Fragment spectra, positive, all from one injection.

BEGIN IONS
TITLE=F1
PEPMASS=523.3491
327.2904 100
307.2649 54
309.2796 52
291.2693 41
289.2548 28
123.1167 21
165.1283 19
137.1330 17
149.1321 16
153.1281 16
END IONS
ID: Small ions: 149.1321 C11H17+, 137.1330 C10H17+, 123.1167 C9H15+. No confident formula. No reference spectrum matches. Eluted at 199 s.

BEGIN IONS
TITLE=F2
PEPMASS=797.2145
347.0769 100 C17H15O8+
127.0389 35 C6H7O3+
332.0529 17 C16H12O8+•
145.0491 15 C6H9O4+
348.0790 14
271.0823 9
103.0381 8 C4H7O3+
307.1010 7
187.0598 6 C8H11O5+
205.0749 6
END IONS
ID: Likely formula C35H40O21 ([M+H]+, ion C35H41O21+). Estimated probability 0.87. Eluted at 201 s.

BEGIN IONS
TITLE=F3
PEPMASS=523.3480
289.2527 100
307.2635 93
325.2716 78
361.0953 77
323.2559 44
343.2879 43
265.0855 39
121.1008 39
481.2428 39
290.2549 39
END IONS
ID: Small ions: 121.1008 C9H13+. No confident formula. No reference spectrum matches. Eluted at 202 s.

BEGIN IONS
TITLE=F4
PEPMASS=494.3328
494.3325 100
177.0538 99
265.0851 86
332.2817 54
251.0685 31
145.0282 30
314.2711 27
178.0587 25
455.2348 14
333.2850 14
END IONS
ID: No confident formula. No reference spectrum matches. Eluted at 202 s.

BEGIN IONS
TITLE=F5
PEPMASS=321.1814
166.0871 100 C9H12NO2+
120.0807 68 C8H10N+
128.1071 67 C7H14NO+
86.0963 48 C5H12N+
156.1028 28 C8H14NO2+
167.0885 13
281.0805 7
157.1036 6
321.1808 4 C17H25N2O4+ precursor
299.0866 4
END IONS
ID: Likely formula C17H24N2O4 ([M+H]+, ion C17H25N2O4+). A better scan would help confirm this. Estimated probability 0.72. Eluted at 204 s.
Ranked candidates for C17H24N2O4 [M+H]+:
- CC(=O)NC(CC(C)C)C(=O)NC(Cc1ccccc1)C(=O)O: 0.15
- not listed: 0.85

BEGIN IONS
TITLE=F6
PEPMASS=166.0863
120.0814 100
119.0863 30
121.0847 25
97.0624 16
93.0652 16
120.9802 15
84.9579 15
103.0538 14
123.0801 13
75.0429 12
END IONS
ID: Likely formula C9H11NO2 ([M+H]+, ion C9H12NO2+). Eluted at 205 s.

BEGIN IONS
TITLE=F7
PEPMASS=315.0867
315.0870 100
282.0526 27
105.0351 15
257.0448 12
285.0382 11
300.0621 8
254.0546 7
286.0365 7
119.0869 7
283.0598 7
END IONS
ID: Likely formula C17H14O6 ([M+H]+, ion C17H15O6+). Eluted at 205 s.

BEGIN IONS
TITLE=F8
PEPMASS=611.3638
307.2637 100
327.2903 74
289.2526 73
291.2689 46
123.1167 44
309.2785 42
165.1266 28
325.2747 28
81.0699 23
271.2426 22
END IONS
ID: Small ions: 123.1167 C9H15+, 81.0699 C6H9+. No confident formula. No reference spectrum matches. Eluted at 205 s.

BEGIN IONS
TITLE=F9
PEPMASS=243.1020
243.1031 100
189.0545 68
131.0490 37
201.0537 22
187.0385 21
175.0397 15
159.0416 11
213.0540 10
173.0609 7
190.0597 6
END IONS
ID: Precursor loses C4H8 to 187.0385, C5H8 to 175.0397. No confident formula. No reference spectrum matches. Eluted at 206 s.

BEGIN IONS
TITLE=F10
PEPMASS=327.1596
327.1606 100 C20H23O4+ precursor
325.1281 36
271.0971 36 C16H15O4+ (loss of C4H8)
239.0708 30 C15H11O3+ (loss of C5H12O)
285.1115 15 C17H17O4+ (loss of C3H6)
297.1120 14 C18H17O4+ (loss of C2H6)
255.0662 9
211.0787 9
241.0488 9 C14H9O4+ (loss of C6H14)
217.0509 6
END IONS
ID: Likely formula C20H22O4 ([M+H]+, ion C20H23O4+). Estimated probability 0.94. Eluted at 210 s.
Ranked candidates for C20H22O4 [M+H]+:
- Dentatin, C=CC(C)(C)c1c2c(c(OC)c3ccc(=O)oc13)C=CC(C)(C)O2: 0.15
- C=CC(C)(C)c1c(OC)c2c(c3ccc(=O)oc13)OC(C)(C)C=C2: 0.15
- not listed: 0.70

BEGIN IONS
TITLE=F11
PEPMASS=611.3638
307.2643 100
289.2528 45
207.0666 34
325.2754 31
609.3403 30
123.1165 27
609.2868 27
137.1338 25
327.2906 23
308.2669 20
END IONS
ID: Small ions: 123.1165 C9H15+. No confident formula. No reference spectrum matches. Eluted at 210 s.

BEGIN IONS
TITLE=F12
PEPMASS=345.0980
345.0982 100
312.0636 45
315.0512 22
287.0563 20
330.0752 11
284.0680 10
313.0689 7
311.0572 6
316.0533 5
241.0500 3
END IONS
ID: [M+H]+ of C18H16O7; probably Eupatorin, COc1ccc(-c2cc(=O)c3c(O)c(OC)c(OC)cc3o2)cc1O or a near isomer. Eluted at 211 s.

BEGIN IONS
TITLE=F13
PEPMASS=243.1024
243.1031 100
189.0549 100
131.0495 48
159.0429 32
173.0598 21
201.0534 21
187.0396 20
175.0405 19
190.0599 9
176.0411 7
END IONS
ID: Precursor loses C4H8 to 187.0396, C5H8 to 175.0405. No confident formula. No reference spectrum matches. Eluted at 211 s.

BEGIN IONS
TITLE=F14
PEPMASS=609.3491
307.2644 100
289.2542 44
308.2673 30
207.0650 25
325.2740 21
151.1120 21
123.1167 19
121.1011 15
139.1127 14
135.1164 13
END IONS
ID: Ion formula probably C29H53O13+. Another ion of the same compound would help confirm this. Eluted at 212 s.

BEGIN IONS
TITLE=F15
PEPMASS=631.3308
631.3319 100 C29H52NaO13+ precursor
629.3159 46
289.0536 27 C9H14NaO9+
587.3414 24 C28H52NaO11+ (loss of CO2)
365.2683 21 C22H37O4+
383.2773 10 C20H40NaO5+
363.2527 10 C22H35O4+
585.3199 8
588.3455 7
245.0641 7
END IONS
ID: Likely formula C29H52O13 ([M+Na]+, ion C29H52NaO13+). Estimated probability 0.78. Eluted at 212 s.

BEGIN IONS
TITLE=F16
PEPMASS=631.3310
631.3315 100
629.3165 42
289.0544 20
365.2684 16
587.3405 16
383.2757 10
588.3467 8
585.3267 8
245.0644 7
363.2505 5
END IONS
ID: Likely formula C29H52O13 ([M+Na]+, ion C29H52NaO13+). Eluted at 213 s.

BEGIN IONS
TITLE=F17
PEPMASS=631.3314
631.3314 100 C29H52NaO13+ precursor
629.3149 41
587.3421 22 C28H52NaO11+ (loss of CO2)
289.0536 19 C9H14NaO9+
365.2678 19 C22H37O4+
585.3216 11
242.1193 10
383.2794 8 C22H39O5+
363.2502 7 C20H36NaO4+
245.0618 6
END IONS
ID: Likely formula C29H52O13 ([M+Na]+, ion C29H52NaO13+). Estimated probability 0.75. Eluted at 214 s.

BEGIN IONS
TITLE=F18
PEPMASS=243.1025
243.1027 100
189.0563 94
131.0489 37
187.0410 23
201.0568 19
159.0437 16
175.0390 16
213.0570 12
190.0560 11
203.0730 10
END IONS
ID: Ion formula probably C15H15O3+. A better scan would help confirm this. Eluted at 214 s.

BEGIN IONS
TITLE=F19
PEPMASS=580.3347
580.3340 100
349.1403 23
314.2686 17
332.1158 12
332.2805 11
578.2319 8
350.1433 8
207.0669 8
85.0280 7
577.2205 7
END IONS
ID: The ion is C27H50NO12+. A better scan would help confirm this. Eluted at 214 s.

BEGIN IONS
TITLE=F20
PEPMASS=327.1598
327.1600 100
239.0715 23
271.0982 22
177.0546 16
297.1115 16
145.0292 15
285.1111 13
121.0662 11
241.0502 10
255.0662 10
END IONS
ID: Likely formula C20H22O4 ([M+H]+, ion C20H23O4+). Eluted at 215 s.

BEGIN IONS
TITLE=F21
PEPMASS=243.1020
189.0554 100 C11H9O3+ (loss of C4H6)
243.1017 95 C15H15O3+ precursor
131.0505 37
201.0555 25 C12H9O3+ (loss of C3H6)
187.0411 22
159.0437 13 C10H7O2+ (loss of C5H8O)
173.0602 11 C11H9O2+ (loss of C4H6O)
185.0586 10
175.0384 9 C10H7O3+ (loss of C5H8)
132.0518 8
END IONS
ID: The ion is C15H15O3+. A better scan would help confirm this. Estimated probability 0.96. Eluted at 215 s.

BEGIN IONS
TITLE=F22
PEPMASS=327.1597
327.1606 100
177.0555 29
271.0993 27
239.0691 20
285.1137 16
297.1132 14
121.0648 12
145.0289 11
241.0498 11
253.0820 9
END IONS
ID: Ion formula probably C20H23O4+. A better scan would help confirm this. Eluted at 216 s.

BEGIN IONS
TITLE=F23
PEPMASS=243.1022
243.1010 100 C15H15O3+ precursor
189.0551 83 C11H9O3+ (loss of C4H6)
131.0477 39
201.0546 25 C12H9O3+ (loss of C3H6)
187.0368 20
213.0558 15
190.0591 15
175.0408 13
173.0611 12
159.0432 10 C10H7O2+ (loss of C5H8O)
END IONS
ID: The ion is C15H15O3+. A better scan would help confirm this. Estimated probability 0.95. Eluted at 216 s.

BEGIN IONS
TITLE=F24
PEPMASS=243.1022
243.1020 100 C15H15O3+ precursor
189.0544 63 C11H9O3+ (loss of C4H6)
131.0499 44 C9H7O+
201.0567 22
187.0378 20
173.0601 15 C11H9O2+ (loss of C4H6O)
190.0594 12
203.0733 9
159.0431 9 C10H7O2+ (loss of C5H8O)
175.0405 7
END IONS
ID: The ion is C15H15O3+. A better scan would help confirm this. Estimated probability 0.96. Eluted at 217 s.

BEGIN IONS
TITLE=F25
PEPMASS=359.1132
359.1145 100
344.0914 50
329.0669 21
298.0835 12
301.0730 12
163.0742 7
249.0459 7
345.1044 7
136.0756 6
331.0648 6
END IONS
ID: Likely formula C19H18O7 ([M+H]+, ion C19H19O7+). Eluted at 218 s.

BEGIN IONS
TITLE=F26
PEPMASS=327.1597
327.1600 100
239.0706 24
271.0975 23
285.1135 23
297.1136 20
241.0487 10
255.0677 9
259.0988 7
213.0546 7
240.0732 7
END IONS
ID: Likely formula C20H22O4 ([M+H]+, ion C20H23O4+). Eluted at 219 s.

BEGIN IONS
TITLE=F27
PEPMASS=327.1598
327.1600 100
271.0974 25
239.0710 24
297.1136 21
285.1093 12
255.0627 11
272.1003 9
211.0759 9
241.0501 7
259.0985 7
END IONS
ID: The ion is C20H23O4+. A better scan would help confirm this. Eluted at 220 s.

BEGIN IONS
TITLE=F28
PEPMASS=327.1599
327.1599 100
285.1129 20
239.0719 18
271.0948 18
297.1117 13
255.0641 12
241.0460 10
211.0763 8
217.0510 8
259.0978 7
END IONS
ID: The ion is C20H23O4+. A better scan would help confirm this. Eluted at 221 s.

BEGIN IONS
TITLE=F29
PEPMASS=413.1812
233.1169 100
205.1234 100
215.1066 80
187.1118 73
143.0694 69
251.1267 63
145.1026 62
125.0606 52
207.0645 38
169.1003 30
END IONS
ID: Ion formula probably C20H29O9+. Eluted at 228 s.

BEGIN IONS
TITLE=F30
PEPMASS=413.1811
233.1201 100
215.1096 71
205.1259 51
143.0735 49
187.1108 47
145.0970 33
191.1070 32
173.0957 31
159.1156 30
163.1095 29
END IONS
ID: Ion formula probably C20H29O9+. A better scan would help confirm this. Some main peaks are unassigned, so the spectrum may be mixed. Eluted at 228 s.

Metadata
Sample origin: Citrus sinensis
MS platform: maXis 4G
Preparation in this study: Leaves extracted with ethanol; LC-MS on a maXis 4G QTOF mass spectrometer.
Material: leaf
Method: maXis 4G LC-MS
Extract: ethanol
Title: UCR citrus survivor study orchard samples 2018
Keywords: citrus, greening, HLB, leaf, orchard, florida
